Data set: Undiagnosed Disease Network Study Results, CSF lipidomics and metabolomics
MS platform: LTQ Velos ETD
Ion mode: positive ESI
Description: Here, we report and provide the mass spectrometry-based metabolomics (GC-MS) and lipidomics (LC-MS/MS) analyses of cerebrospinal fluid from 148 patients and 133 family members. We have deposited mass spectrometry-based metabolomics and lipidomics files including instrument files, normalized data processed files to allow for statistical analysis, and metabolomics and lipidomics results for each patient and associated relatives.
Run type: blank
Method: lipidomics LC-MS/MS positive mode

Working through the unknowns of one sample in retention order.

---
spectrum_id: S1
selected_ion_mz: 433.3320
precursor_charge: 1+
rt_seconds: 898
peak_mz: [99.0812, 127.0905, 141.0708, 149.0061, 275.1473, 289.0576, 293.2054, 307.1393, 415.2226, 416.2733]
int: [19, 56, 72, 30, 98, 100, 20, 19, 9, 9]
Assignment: Best ion formula, uncertain: C27H45O4+. A better scan would help confirm this. Some main peaks are unassigned, so the spectrum may be mixed.

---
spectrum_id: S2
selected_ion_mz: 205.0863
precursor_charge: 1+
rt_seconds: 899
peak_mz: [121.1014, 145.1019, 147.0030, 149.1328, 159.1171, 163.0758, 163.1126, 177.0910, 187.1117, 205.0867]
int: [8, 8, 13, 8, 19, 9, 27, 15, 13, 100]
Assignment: Best ion formula, uncertain: C12H13O3+. A better scan would help confirm this.

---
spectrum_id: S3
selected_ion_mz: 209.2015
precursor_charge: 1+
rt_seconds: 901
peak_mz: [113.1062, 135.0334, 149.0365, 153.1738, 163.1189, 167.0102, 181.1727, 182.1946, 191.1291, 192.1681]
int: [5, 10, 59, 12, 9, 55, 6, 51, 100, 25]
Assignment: Likely siloxane background ion. A better scan would help confirm this.

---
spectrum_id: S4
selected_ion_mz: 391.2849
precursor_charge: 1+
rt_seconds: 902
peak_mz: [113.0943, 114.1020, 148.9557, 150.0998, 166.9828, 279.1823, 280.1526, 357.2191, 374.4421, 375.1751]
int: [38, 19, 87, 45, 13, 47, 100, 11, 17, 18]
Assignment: Ion formula C24H39O4+; adduct and structure open. A better scan would help confirm this. Some main peaks are unassigned, so the spectrum may be mixed.

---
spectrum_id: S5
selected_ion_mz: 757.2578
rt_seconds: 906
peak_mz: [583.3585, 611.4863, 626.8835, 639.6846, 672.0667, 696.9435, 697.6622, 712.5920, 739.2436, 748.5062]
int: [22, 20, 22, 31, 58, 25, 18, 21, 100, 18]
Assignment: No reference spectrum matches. Formula: undetermined. Neutral losses: H2O to 739.2436.

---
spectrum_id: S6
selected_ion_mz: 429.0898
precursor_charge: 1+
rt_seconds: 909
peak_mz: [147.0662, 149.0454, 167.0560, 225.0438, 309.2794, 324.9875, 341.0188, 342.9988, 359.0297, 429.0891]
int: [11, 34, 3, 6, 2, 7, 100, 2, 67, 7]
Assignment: Likely siloxane background ion.

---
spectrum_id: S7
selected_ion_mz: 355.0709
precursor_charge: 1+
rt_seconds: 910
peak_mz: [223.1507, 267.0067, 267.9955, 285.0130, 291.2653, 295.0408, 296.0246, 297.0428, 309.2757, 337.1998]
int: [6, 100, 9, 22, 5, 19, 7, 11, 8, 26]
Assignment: Likely siloxane background ion. A better scan would help confirm this.

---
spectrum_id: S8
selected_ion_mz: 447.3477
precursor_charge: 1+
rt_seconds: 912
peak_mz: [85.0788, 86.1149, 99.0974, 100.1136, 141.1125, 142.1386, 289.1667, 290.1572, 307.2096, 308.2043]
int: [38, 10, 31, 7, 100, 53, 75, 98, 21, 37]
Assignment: Best ion formula, uncertain: C28H47O4+. A better scan would help confirm this. Some main peaks are unassigned, so the spectrum may be mixed.
